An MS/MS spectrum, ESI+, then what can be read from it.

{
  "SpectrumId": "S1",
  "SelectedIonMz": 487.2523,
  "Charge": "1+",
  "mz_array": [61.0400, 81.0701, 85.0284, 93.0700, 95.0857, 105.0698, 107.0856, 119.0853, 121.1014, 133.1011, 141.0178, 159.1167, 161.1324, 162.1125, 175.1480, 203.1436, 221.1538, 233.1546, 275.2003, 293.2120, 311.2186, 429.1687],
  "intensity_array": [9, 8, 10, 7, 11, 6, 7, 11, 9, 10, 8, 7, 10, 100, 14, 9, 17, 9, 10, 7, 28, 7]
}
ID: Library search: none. No formula scored well. Small ions: 162.1125 C7H16NO3+, 161.1324 C12H17+, 159.1167 C12H15+, 133.1011 C10H13+, 121.1014 C9H13+, 119.0853 C9H11+, 107.0856 C8H11+, 105.0698 C8H9+, 95.0857 C7H11+, 93.0700 C7H9+, 85.0284 C4H5O2+, 81.0701 C6H9+. Retention time: 4.0 min.

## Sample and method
Organism or sample type: Homo sapiens
Instrument: Q Exactive
Study design: Urine metabolomics of children and adolescents comparing healthy participants with those with type 1 diabetes. Untargeted LC-MS/MS profiling of urine samples, with solvent blanks, washes and standard mixes as controls.
Preparation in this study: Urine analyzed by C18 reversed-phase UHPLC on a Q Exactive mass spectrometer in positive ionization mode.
Material: urine
Method: C18 RP-UHPLC positive mode, Q Exactive
Clinical group: type 1 diabetes
Project: SEED Grants - - Urine
Keywords: GNPS, Urine, SEED Grants, Metabolomics
